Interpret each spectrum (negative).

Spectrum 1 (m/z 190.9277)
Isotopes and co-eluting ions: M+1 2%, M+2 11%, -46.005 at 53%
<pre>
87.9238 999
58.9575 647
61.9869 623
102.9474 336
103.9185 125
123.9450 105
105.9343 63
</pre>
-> Likely inorganic or metal-containing ion. (p = 0.80). Elutes at 55 s. Collision energy 60.

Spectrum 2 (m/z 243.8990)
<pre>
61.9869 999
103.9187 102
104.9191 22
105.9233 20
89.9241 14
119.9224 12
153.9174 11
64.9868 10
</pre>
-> Likely inorganic or metal-containing ion. A better scan would help confirm this. (p = 0.78). Elutes at 57 s. Collision energy 60.

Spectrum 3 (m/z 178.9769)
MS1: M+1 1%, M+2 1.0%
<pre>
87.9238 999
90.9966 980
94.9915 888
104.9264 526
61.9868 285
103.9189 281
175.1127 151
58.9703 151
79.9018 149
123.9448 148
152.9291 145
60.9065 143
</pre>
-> Likely inorganic or metal-containing ion. (p = 0.80). Elutes at 60 s. Collision energy 60.

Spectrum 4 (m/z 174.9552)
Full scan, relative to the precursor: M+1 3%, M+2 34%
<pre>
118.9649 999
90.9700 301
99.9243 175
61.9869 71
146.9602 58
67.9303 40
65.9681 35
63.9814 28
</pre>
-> Likely inorganic or metal-containing ion. (p = 0.80). Elutes at 60 s. Collision energy 60.

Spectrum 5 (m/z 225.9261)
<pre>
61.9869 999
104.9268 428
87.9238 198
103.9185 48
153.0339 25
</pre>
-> Likely inorganic or metal-containing ion. (p = 0.80). Elutes at 60 s. Collision energy 60.

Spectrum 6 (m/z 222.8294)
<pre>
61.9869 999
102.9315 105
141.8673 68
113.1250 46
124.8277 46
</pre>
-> Likely inorganic or metal-containing ion. A better scan would help confirm this. (p = 0.78). Elutes at 62 s. Collision energy 60.

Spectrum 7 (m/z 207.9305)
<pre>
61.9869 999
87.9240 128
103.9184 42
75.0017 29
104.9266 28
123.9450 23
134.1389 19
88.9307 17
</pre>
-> Likely inorganic or metal-containing ion. (p = 0.80) The spectrum may be mixed. Elutes at 62 s. Collision energy 60.

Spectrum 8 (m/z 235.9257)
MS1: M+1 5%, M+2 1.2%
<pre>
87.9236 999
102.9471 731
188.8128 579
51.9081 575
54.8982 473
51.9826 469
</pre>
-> Likely inorganic or metal-containing ion. (p = 0.65). Elutes at 64 s. Collision energy 60.

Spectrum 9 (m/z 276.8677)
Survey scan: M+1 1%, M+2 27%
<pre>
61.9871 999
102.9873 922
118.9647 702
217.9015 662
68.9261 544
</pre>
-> Likely inorganic or metal-containing ion. (p = 0.65). Elutes at 64 s. Collision energy 60.

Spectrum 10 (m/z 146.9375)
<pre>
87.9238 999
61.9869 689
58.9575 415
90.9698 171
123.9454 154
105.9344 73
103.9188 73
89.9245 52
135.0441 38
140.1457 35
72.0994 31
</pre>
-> Likely inorganic or metal-containing ion. (p = 0.80) The spectrum may be mixed. Elutes at 66 s. Collision energy 60.

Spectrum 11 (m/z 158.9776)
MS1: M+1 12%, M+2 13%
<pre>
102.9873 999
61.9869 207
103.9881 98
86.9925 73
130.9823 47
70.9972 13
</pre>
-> Likely inorganic or metal-containing ion. (p = 0.80). Elutes at 66 s. Collision energy 60.

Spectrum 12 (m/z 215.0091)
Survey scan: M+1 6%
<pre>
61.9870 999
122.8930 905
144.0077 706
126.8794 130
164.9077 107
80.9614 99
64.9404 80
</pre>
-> Likely inorganic or metal-containing ion. (p = 0.80). Elutes at 70 s. Collision energy 60.

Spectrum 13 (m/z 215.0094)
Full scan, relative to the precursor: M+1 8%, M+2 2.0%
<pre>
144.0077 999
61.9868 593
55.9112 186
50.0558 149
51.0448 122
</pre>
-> Likely inorganic or metal-containing ion. A better scan would help confirm this. (p = 0.78). Elutes at 83 s. Collision energy 60.

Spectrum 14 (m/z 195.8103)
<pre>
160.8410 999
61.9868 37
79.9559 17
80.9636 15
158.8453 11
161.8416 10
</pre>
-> Likely inorganic or metal-containing ion. A better scan would help confirm this. (p = 0.78). Elutes at 90 s. Collision energy 60.

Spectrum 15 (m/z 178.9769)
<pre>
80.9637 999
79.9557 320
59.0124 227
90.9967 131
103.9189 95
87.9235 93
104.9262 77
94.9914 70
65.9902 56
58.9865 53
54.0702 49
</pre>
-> Likely inorganic or metal-containing ion. (p = 0.80) The spectrum may be mixed. Elutes at 98 s. Collision energy 60.

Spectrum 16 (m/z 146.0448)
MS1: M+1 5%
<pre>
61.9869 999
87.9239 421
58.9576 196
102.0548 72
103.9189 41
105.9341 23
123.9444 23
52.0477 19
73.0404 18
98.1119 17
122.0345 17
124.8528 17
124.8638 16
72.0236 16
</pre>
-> Ion formula probably C5H8NO4-. Elutes at 100 s. Collision energy 60.

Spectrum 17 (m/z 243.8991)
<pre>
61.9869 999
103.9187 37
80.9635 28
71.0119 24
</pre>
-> Likely inorganic or metal-containing ion. (p = 0.80). Elutes at 104 s. Collision energy 60.

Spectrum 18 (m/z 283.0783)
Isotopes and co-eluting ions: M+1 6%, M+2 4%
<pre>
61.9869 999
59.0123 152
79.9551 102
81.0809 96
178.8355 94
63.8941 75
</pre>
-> Likely inorganic or metal-containing ion. A better scan would help confirm this. (p = 0.78). Elutes at 107 s. Collision energy 60.

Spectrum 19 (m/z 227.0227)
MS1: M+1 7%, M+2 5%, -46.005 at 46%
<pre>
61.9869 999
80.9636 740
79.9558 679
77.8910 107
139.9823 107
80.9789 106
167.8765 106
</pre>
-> Likely inorganic or metal-containing ion. (p = 0.80). Elutes at 107 s. Collision energy 60.

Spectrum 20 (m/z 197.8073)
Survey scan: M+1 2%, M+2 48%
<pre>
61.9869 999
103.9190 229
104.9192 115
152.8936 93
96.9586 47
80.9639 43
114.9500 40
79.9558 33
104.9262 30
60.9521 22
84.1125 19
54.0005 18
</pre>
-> Likely inorganic or metal-containing ion. (p = 0.80). Elutes at 107 s. Collision energy 60.

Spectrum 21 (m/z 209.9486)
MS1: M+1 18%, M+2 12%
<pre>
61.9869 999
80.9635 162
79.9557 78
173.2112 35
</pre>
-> Likely inorganic or metal-containing ion. (p = 0.80). Elutes at 109 s. Collision energy 60.

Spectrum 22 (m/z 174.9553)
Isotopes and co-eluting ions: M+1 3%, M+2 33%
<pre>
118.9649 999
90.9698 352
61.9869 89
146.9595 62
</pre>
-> Likely inorganic or metal-containing ion. (p = 0.80). Elutes at 109 s. Collision energy 60.

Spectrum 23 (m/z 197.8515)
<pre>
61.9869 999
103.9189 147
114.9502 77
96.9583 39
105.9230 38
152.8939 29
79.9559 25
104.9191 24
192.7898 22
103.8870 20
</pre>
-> Likely inorganic or metal-containing ion. (p = 0.80) The spectrum may be mixed. Elutes at 109 s. Collision energy 60.

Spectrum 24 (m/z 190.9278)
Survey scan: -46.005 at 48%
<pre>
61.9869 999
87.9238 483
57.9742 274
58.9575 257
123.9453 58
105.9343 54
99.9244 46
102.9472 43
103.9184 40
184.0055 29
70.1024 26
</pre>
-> Likely inorganic or metal-containing ion. (p = 0.80). Elutes at 115 s. Collision energy 60.

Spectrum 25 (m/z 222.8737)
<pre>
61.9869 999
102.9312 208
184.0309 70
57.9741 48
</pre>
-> Likely inorganic or metal-containing ion. (p = 0.80) The spectrum may be mixed. Elutes at 116 s. Collision energy 60.

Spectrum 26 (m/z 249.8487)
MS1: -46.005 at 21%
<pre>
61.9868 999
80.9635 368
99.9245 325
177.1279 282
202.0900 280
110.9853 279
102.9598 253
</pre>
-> Likely inorganic or metal-containing ion. (p = 0.65). Elutes at 116 s. Collision energy 60.

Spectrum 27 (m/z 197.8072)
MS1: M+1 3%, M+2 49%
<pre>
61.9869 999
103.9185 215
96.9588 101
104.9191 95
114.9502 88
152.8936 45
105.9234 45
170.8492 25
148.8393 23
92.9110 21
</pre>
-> Likely inorganic or metal-containing ion. (p = 0.80). Elutes at 120 s. Collision energy 60.

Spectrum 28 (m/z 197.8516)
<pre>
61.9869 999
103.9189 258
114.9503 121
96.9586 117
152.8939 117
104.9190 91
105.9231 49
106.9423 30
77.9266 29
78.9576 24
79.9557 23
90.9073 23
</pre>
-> Likely inorganic or metal-containing ion. (p = 0.80) The spectrum may be mixed. Elutes at 122 s. Collision energy 60.

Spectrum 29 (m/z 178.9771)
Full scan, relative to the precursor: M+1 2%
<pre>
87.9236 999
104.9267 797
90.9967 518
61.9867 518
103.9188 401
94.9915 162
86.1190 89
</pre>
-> Likely inorganic or metal-containing ion. (p = 0.80). Elutes at 124 s. Collision energy 60.

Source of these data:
Sample origin: Rattus norvegicus
Instrument: Thermo Q Exactive Orbitrap
Material: feces
Health: CCl4-induced liver fibrosis
Treatment: Rhododendron molle extract
Time: 2 weeks
Run details: chromatography: Reversed phase; ACQUITY UPLC HSS T3 (100 x 2.1mm, 1.8um)
Project: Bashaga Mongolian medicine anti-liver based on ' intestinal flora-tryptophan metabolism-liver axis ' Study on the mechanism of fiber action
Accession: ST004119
